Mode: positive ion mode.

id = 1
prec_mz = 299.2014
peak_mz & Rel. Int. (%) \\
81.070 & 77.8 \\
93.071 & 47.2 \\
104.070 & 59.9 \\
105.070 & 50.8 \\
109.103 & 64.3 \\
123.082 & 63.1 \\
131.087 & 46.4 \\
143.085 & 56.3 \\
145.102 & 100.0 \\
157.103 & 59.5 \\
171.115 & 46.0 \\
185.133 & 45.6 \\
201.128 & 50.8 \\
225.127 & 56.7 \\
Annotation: Ion formula probably C20H27O2+. RT = 9.2 min

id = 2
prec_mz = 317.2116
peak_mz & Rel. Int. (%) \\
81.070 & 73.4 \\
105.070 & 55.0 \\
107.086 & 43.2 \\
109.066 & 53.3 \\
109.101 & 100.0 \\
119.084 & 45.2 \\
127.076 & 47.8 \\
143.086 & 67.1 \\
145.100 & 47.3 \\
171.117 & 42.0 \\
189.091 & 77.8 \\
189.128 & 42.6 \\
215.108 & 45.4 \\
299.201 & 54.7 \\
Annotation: Ion C20H29O3+, likely [M+H]+ of C20H28O3; structure open. RT = 9.3 min.
Peaks:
m/z 81.070 C6H9+
m/z 105.070 C8H9+
m/z 107.086 C8H11+
m/z 109.101 C8H13+
m/z 127.076 C7H11O2+
m/z 143.086 C11H11+
m/z 171.117 C13H15+
m/z 189.091 C12H13O2+
m/z 189.128 C13H17O+
m/z 299.201 C20H27O2+ (loss of H2O)

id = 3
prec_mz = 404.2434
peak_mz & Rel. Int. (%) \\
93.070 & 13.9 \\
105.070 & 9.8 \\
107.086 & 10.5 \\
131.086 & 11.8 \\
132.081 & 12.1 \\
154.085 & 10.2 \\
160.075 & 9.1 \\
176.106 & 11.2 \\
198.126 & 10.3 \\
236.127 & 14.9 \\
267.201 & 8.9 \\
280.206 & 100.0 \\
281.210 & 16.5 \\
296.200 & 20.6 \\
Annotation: Ion formula probably C23H34NO5+. A better scan would help confirm this. RT = 9.4 min.
Peaks:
m/z 93.070 C7H9+
m/z 105.070 C8H9+
m/z 107.086 C8H11+
m/z 131.086 C10H11+
m/z 160.075 C10H10NO+
m/z 176.106 C11H14NO+
m/z 236.127 C13H18NO3+
m/z 280.206 C20H26N+
m/z 296.200 C20H26NO+

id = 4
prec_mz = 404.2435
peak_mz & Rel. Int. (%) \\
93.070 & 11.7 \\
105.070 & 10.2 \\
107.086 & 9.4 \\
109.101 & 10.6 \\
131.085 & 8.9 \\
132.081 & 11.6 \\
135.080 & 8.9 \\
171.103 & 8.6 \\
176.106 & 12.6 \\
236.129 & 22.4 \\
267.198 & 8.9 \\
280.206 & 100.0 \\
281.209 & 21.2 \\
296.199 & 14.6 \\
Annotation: Ion formula probably C23H34NO5+. A better scan would help confirm this. RT = 9.4 min.
Peaks:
m/z 93.070 C7H9+
m/z 105.070 C8H9+
m/z 107.086 C8H11+
m/z 109.101 C8H13+
m/z 131.085 C10H11+
m/z 135.080 C9H11O+
m/z 176.106 C11H14NO+
m/z 236.129 C13H18NO3+
m/z 280.206 C20H26N+
m/z 296.199 C17H28O4+•

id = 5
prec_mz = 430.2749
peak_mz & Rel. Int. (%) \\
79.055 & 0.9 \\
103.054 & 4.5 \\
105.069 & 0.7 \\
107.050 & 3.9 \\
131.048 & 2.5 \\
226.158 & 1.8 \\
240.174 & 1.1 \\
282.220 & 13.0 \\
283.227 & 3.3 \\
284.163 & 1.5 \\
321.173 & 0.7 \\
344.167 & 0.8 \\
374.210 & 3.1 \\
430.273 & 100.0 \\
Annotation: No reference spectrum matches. No formula scored well. Low-mass fragments fit 107.050 C7H7O+, 103.054 C8H7+, 79.055 C6H7+. RT = 9.4 min

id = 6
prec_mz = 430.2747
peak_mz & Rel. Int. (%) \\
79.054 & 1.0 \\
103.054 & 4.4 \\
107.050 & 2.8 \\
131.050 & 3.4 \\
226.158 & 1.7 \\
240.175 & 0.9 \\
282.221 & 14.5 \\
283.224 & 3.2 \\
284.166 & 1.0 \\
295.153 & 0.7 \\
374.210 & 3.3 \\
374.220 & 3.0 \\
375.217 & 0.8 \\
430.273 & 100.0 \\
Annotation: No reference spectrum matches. No formula scored well. Low-mass fragments fit 107.050 C7H7O+, 103.054 C8H7+, 79.054 C6H7+. RT = 9.4 min

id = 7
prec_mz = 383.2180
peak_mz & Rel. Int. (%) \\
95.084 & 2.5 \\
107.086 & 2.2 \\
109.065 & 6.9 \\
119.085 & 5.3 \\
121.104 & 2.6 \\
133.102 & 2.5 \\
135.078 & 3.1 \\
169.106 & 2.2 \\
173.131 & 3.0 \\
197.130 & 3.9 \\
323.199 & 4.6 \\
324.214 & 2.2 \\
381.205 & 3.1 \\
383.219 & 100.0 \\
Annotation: Ion C22H32NaO4+, likely [M+Na]+ of C22H32O4; structure open. RT = 9.4 min

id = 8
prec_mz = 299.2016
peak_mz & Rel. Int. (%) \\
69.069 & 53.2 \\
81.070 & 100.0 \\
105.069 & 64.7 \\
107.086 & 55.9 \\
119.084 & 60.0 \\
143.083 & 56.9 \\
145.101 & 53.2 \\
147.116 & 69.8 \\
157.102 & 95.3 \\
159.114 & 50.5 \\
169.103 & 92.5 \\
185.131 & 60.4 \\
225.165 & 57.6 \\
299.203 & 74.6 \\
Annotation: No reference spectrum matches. No formula scored well. Low-mass fragments fit 157.102 C12H13+, 145.101 C11H13+, 107.086 C8H11+, 105.069 C8H9+, 81.070 C6H9+, 69.069 C5H9+. RT = 9.5 min

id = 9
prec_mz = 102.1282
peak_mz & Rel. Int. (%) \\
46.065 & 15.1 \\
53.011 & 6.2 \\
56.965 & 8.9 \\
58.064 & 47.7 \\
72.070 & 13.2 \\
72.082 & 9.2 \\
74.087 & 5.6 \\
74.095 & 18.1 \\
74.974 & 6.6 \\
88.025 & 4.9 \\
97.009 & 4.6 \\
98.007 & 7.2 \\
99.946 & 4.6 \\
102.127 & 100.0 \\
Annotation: Composition C6H16N+; not identified further. A better scan would help confirm this. RT = 9.5 min

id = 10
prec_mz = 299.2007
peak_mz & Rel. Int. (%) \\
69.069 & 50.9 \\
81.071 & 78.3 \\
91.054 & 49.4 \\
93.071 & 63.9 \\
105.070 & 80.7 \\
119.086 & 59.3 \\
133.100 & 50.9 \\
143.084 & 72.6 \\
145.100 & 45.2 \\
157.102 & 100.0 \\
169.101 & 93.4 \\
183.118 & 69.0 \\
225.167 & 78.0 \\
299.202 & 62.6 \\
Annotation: Composition C20H27O2+; not identified further. A better scan would help confirm this. RT = 9.5 min.
Peaks:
m/z 69.069 C5H9+
m/z 81.071 C6H9+
m/z 91.054 C7H7+
m/z 105.070 C8H9+
m/z 119.086 C9H11+
m/z 145.100 C11H13+
m/z 157.102 C12H13+
m/z 169.101 C13H13+
m/z 183.118 C14H15+
m/z 299.202 C20H27O2+ (precursor)

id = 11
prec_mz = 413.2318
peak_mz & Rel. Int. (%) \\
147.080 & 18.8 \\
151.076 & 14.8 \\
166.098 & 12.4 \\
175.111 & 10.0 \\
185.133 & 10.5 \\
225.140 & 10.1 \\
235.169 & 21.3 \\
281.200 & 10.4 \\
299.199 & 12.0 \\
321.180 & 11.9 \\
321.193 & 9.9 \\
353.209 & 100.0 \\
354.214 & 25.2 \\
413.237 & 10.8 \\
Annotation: Ion formula probably C25H33O5+. RT = 9.5 min

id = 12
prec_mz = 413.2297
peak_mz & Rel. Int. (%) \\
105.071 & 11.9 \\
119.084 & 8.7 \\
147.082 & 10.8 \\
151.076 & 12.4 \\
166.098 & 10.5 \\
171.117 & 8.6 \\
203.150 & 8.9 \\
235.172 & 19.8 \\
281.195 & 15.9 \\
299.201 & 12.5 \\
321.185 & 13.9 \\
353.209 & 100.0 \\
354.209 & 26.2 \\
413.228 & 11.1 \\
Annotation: Ion formula probably C23H34NaO5+. RT = 9.5 min.
Peaks:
m/z 166.098 C10H14O2+•
m/z 171.117 C13H15+
m/z 299.201 C20H27O2+
m/z 321.185 C22H25O2+ (loss of CH9NaO3)
m/z 353.209 C21H30NaO3+ (loss of C2H4O2)

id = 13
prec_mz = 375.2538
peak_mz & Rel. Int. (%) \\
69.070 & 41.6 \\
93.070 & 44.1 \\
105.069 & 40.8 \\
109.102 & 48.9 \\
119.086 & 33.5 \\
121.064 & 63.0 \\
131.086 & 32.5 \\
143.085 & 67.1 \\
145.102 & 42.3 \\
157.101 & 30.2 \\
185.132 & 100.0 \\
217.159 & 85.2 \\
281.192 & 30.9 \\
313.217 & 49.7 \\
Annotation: Ion C23H35O4+, likely [M+H]+ of C23H34O4; structure open. RT = 9.6 min.
Peaks:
m/z 69.070 C5H9+
m/z 93.070 C7H9+
m/z 105.069 C8H9+
m/z 109.102 C8H13+
m/z 119.086 C9H11+
m/z 121.064 C8H9O+
m/z 131.086 C10H11+
m/z 143.085 C11H11+
m/z 145.102 C11H13+
m/z 157.101 C12H13+
m/z 185.132 C14H17+
m/z 217.159 C15H21O+
m/z 313.217 C21H29O2+ (loss of C2H6O2)

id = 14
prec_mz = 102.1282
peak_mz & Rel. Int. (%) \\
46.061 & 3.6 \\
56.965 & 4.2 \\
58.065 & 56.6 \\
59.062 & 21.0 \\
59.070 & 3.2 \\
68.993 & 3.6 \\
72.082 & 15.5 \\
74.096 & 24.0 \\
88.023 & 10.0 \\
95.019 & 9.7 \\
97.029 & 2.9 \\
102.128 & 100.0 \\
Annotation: Tentatively Triethylamine, CCN(CC)CC (C6H15N, [M+H]+). Likely class: Organonitrogen compounds. A better scan would help confirm this. RT = 9.6 min.
Structure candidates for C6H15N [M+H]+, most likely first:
Triethylamine, CCN(CC)CC: 61%
none of these: 39%
Peaks:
m/z 58.065 C3H8N+ (loss of C3H8)
m/z 72.082 C4H10N+ (loss of C2H6)
m/z 74.096 C4H12N+ (loss of C2H4)
m/z 102.128 C6H16N+ (precursor)

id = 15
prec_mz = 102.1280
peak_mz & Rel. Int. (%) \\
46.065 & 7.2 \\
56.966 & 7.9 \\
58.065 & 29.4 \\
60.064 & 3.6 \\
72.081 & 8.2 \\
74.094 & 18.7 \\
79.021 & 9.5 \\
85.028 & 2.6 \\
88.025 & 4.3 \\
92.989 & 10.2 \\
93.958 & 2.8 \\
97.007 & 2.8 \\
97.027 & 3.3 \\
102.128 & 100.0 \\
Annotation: Tentatively Triethylamine, CCN(CC)CC (C6H15N, [M+H]+). RT = 9.6 min

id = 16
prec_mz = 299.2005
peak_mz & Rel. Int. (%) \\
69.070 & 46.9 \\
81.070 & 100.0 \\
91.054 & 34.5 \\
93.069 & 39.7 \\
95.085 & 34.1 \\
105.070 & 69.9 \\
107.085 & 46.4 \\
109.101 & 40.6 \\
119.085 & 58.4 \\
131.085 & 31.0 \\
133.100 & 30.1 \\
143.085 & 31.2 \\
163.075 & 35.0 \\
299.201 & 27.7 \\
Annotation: Composition C20H27O2+; not identified further. A better scan would help confirm this. RT = 9.7 min.
Peaks:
m/z 69.070 C5H9+
m/z 81.070 C6H9+
m/z 91.054 C7H7+
m/z 93.069 C7H9+
m/z 95.085 C7H11+
m/z 105.070 C8H9+
m/z 107.085 C8H11+
m/z 109.101 C8H13+
m/z 119.085 C9H11+
m/z 131.085 C10H11+
m/z 133.100 C10H13+
m/z 143.085 C11H11+
m/z 163.075 C10H11O2+
m/z 299.201 C20H27O2+ (precursor)

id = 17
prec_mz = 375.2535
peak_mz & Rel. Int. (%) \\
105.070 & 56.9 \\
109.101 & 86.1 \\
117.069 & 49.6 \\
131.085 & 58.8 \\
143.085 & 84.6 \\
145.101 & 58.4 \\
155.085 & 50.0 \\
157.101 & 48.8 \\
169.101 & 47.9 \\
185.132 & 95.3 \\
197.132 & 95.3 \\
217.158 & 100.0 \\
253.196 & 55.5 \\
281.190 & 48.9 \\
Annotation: Ion C23H35O4+, likely [M+H]+ of C23H34O4; structure open. RT = 9.8 min.
Structure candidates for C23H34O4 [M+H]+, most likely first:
Rostafuroxin, CC12CCC(O)CC1CCC1C2CCC2(C)C(O)(c3ccoc3)CCC12O: 16%
C=C1CCC=C(C)CCC(C(=CCC=C(C)C)COC(C)=O)C1C(=O)OC: 5%
21-acetoxypregnenolone, CC(=O)OCC(=O)C1CCC2C3CC=C4CC(O)CCC4(C)C3CCC12C: 5%
none of these: 74%
Peaks:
m/z 105.070 C8H9+
m/z 109.101 C8H13+
m/z 117.069 C9H9+
m/z 131.085 C10H11+
m/z 143.085 C11H11+
m/z 145.101 C11H13+
m/z 155.085 C12H11+
m/z 157.101 C12H13+
m/z 169.101 C13H13+
m/z 185.132 C14H17+
m/z 197.132 C15H17+
m/z 217.158 C15H21O+
m/z 253.196 C19H25+
m/z 281.190 C20H25O+ (loss of C3H10O3)

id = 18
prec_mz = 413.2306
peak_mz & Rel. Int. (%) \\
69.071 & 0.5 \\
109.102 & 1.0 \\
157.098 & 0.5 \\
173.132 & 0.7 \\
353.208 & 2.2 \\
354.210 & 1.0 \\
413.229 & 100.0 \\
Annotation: Ion formula probably C23H34NaO5+. A better scan would help confirm this. RT = 9.8 min.
Peaks:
m/z 69.071 C5H9+
m/z 173.132 C13H17+
m/z 353.208 C21H30NaO3+ (loss of C2H4O2)
m/z 413.229 C23H34NaO5+ (precursor)

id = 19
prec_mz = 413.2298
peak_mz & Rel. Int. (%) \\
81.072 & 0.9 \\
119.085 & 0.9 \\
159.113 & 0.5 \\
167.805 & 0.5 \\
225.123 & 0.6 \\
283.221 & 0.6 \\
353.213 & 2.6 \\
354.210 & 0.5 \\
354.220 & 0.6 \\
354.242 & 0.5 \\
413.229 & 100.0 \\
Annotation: Ion formula probably C23H34NaO5+. RT = 9.8 min

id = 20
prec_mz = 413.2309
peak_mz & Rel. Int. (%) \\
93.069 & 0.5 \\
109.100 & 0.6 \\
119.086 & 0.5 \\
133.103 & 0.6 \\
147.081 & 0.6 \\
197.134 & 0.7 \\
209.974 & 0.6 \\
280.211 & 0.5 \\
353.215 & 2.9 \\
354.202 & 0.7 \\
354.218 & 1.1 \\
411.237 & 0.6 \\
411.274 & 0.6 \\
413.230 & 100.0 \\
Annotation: Ion formula probably C23H34NaO5+. A better scan would help confirm this. RT = 9.8 min

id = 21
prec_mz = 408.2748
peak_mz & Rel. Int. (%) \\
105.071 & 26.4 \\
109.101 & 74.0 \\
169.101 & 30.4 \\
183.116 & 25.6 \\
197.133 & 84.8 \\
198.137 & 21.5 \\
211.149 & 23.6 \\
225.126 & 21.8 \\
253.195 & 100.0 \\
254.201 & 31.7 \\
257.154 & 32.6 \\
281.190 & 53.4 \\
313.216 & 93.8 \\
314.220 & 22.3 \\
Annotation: Ion C23H38NO5+, likely [M+NH4]+ of C23H34O5; structure open. RT = 9.9 min.
Peaks:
m/z 105.071 C8H9+
m/z 109.101 C8H13+
m/z 169.101 C13H13+
m/z 183.116 C14H15+
m/z 197.133 C15H17+
m/z 211.149 C16H19+
m/z 281.190 C20H25O+
m/z 313.216 C21H29O2+ (loss of C2H9NO3)

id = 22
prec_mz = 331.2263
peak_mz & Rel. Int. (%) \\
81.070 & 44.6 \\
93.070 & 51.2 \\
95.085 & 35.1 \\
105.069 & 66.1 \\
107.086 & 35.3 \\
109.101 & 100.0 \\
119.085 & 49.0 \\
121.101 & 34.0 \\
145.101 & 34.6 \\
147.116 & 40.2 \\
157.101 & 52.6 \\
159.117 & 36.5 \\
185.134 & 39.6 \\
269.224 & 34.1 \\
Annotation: Ion formula probably C21H31O3+. Another ion of the same compound would help confirm this. RT = 9.9 min.
Peaks:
m/z 81.070 C6H9+
m/z 93.070 C7H9+
m/z 95.085 C7H11+
m/z 105.069 C8H9+
m/z 107.086 C8H11+
m/z 109.101 C8H13+
m/z 119.085 C9H11+
m/z 121.101 C9H13+
m/z 145.101 C11H13+
m/z 147.116 C11H15+
m/z 157.101 C12H13+
m/z 159.117 C12H15+

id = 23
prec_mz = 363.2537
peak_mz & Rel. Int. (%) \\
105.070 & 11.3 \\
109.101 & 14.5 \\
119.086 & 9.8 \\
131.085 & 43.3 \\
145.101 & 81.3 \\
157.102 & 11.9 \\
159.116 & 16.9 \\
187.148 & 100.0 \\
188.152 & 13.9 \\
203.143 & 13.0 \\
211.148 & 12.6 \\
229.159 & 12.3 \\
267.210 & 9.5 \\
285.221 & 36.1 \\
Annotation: Ion C22H35O4+, likely [M+H]+ of C22H34O4; structure open. RT = 10.0 min.
Peaks:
m/z 105.070 C8H9+
m/z 109.101 C8H13+
m/z 119.086 C9H11+
m/z 131.085 C10H11+
m/z 145.101 C11H13+
m/z 157.102 C12H13+
m/z 159.116 C12H15+
m/z 187.148 C14H19+
m/z 203.143 C14H19O+
m/z 229.159 C16H21O+
m/z 267.210 C20H27+ (loss of C2H8O4)
m/z 285.221 C20H29O+ (loss of C2H6O3)

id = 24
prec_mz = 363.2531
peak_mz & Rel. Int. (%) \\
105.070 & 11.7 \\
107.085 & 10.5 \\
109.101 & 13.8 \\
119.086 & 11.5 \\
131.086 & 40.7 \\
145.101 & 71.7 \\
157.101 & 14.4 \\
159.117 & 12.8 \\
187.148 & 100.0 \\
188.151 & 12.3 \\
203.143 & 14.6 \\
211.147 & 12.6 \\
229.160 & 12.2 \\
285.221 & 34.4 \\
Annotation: Ion C22H35O4+, likely [M+H]+ of C22H34O4; structure open. RT = 10.0 min.
Peaks:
m/z 105.070 C8H9+
m/z 107.085 C8H11+
m/z 109.101 C8H13+
m/z 119.086 C9H11+
m/z 131.086 C10H11+
m/z 145.101 C11H13+
m/z 157.101 C12H13+
m/z 159.117 C12H15+
m/z 187.148 C14H19+
m/z 203.143 C14H19O+
m/z 285.221 C20H29O+ (loss of C2H6O3)

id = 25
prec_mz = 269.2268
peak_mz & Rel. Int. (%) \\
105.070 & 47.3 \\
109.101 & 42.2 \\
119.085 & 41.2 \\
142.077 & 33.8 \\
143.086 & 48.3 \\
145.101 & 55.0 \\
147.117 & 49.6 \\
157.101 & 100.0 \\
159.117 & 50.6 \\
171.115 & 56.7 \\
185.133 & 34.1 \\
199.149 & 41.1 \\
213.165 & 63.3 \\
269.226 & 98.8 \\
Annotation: Ion formula probably C20H29+. RT = 10.0 min.
Structure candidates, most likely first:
CC1=CCC=C(C)C2CCC(C)(O)C2C=C(C(C)C)C(O)C1 as [M+H-2H2O]+: 6%
CC=C(C)C=CC=C(C)C=CC1=C(C)C(O)CCC1(C)C as [M+H-H2O]+: 6%
none of these: 88%
Peaks:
m/z 105.070 C8H9+
m/z 109.101 C8H13+
m/z 119.085 C9H11+
m/z 142.077 C11H10+•
m/z 143.086 C11H11+
m/z 145.101 C11H13+
m/z 147.117 C11H15+
m/z 157.101 C12H13+
m/z 159.117 C12H15+
m/z 185.133 C14H17+ (loss of C6H12)
m/z 199.149 C15H19+ (loss of C5H10)
m/z 213.165 C16H21+ (loss of C4H8)
m/z 269.226 C20H29+ (precursor)

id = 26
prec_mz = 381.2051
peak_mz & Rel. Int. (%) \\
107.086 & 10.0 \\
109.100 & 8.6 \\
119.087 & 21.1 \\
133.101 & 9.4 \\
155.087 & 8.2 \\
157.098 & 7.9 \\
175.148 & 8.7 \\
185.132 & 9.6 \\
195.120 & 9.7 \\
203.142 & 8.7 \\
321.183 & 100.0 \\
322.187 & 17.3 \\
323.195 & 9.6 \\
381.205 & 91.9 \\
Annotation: Ion C22H30NaO4+, likely [M+Na]+ of C22H30O4; structure open. RT = 10.0 min.
Peaks:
m/z 107.086 C8H11+
m/z 109.100 C8H13+
m/z 133.101 C10H13+
m/z 175.148 C13H19+
m/z 185.132 C14H17+
m/z 203.142 C12H20NaO+
m/z 321.183 C20H26NaO2+ (loss of C2H4O2)
m/z 381.205 C22H30NaO4+ (precursor)

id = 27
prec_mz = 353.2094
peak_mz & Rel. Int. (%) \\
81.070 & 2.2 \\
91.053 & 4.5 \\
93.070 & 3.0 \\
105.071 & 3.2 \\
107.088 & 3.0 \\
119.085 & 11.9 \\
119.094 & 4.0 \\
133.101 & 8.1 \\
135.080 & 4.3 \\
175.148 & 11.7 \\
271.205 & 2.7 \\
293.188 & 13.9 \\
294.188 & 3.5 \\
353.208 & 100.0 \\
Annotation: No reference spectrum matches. No formula scored well. Losses from the precursor: C2H4O2 to 293.188. Low-mass fragments fit 133.101 C10H13+, 119.085 C9H11+, 105.071 C8H9+, 93.070 C7H9+, 81.070 C6H9+. RT = 10.1 min

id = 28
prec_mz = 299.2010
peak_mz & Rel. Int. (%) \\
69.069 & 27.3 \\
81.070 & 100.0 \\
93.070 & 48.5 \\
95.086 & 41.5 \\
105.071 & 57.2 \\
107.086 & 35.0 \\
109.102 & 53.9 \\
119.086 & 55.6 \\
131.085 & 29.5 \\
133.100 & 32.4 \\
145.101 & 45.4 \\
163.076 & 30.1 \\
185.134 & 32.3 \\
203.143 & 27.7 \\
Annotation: Composition C20H27O2+; not identified further. A better scan would help confirm this. RT = 10.1 min.
Peaks:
m/z 69.069 C5H9+
m/z 81.070 C6H9+
m/z 93.070 C7H9+
m/z 95.086 C7H11+
m/z 107.086 C8H11+
m/z 109.102 C8H13+
m/z 119.086 C9H11+
m/z 131.085 C10H11+
m/z 133.100 C10H13+
m/z 145.101 C11H13+
m/z 163.076 C10H11O2+
m/z 203.143 C14H19O+ (loss of C6H8O)

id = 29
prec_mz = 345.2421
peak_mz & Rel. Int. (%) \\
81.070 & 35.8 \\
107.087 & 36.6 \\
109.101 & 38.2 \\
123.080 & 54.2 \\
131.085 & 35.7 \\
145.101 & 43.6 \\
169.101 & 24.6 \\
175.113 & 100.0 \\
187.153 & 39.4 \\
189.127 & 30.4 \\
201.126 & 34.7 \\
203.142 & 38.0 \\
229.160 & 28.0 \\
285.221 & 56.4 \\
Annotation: Composition C22H33O3+; not identified further. A better scan would help confirm this. RT = 10.2 min

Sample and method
Organism: Dictyotales
MS platform: UHPLC-ESI-MS qTof
Preparation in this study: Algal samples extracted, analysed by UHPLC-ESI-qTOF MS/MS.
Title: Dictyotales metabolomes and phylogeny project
